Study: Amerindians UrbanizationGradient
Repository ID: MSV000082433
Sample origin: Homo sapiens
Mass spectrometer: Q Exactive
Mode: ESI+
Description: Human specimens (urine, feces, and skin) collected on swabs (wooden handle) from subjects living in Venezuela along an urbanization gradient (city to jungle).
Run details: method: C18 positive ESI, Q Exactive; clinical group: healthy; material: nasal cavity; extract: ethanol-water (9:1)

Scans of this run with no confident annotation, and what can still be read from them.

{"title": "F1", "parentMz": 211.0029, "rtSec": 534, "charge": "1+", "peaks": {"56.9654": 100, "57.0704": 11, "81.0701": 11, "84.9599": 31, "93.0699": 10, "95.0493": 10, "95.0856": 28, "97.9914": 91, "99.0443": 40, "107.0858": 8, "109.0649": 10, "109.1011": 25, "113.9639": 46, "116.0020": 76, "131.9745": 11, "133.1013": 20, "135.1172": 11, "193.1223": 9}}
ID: No confident match or formula.

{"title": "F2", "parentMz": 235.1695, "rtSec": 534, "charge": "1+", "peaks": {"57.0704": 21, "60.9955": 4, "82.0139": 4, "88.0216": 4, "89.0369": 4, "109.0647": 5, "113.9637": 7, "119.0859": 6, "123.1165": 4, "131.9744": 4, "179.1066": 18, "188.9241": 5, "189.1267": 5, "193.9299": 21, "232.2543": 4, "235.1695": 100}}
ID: Tentatively 3,5-Ditert-butyl-4-hydroxybenzaldehyde, CC(C)(C)c1cc(C=O)cc(C(C)(C)C)c1O or a related isomer (C15H22O2, [M+H]+).
Structure candidates for C15H22O2 [M+H]+, most likely first: 0.39 3,5-Ditert-butyl-4-hydroxybenzaldehyde, CC(C)(C)c1cc(C=O)cc(C(C)(C)C)c1O | 0.14 3,5-Di-tert-butylsalicylaldehyde, CC(C)(C)c1cc(C=O)c(O)c(C(C)(C)C)c1 | 0.47 other
Fragment ions: 57.0704 C4H9+ loss of C11H14O2 | 109.0647 C7H9O+ loss of C8H14O | 119.0859 C9H11+ loss of C6H12O2 | 123.1165 C9H15+ loss of C6H8O2 | 179.1066 C11H15O2+ loss of C4H8 | 189.1267 C13H17O+ loss of C2H6O | 235.1695 C15H23O2+ (precursor)

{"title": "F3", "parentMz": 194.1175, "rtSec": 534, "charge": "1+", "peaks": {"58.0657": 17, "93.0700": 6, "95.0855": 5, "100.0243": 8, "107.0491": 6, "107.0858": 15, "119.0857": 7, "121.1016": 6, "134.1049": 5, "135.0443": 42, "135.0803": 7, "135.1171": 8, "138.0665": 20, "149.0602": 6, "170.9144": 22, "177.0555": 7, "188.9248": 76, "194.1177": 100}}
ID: Ion formula C11H16NO2+; adduct and structure open.

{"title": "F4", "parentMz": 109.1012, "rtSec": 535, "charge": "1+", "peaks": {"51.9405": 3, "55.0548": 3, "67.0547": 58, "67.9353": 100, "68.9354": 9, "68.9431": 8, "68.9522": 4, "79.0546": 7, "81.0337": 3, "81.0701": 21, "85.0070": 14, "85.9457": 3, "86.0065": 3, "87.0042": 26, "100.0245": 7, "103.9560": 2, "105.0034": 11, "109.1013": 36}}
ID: Ion formula C8H13+; adduct and structure open. Some main peaks are unassigned, so the spectrum may be mixed.

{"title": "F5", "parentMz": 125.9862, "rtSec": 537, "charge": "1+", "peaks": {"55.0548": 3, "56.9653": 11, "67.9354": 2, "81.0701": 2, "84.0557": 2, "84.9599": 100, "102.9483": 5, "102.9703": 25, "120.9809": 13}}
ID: Probably not a sample metabolite as such: calcium adduct ion, CaC3H4NO2+.

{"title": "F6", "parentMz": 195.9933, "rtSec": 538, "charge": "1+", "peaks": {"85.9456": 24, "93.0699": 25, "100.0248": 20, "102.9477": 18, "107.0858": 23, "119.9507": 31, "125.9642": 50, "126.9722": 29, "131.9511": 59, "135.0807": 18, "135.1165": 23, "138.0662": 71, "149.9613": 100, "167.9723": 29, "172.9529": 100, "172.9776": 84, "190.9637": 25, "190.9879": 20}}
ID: Reads as inorganic or metal-containing ion.

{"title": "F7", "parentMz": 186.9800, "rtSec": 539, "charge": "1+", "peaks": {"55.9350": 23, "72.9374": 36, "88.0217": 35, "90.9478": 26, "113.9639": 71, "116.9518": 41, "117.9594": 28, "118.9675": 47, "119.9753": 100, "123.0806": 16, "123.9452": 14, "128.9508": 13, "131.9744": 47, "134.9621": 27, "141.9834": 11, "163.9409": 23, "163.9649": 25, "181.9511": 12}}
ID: Reads as inorganic or metal-containing ion.

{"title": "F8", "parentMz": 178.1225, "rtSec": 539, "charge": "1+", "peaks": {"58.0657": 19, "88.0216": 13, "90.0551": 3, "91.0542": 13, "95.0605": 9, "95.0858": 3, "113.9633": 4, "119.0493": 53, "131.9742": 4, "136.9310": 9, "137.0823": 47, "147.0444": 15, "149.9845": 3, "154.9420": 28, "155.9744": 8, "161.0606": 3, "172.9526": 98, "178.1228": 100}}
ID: Ion formula probably C11H16NO+. This ion alone may not settle the call.

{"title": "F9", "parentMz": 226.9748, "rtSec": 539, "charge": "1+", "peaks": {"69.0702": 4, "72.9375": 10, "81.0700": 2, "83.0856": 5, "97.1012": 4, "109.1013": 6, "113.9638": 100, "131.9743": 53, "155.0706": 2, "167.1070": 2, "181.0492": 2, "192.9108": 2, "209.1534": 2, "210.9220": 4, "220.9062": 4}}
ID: Probably not a sample metabolite as such: iron adduct ion, FeC6H7N2O4+.

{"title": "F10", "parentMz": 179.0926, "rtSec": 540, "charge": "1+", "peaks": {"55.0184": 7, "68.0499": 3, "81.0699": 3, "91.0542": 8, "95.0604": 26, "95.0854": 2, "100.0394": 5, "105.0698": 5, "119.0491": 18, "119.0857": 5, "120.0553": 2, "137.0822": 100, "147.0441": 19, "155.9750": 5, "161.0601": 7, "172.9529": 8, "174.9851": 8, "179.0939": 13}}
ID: Ion formula probably C8H11N4O+. The call may need more than this one scan.
Fragment ions: 55.0184 C3H3O+ loss of C5H8N4 | 95.0604 C5H7N2+ loss of C3H4N2O | 137.0822 C6H9N4+ loss of C2H2O | 179.0939 C8H11N4O+ (precursor)
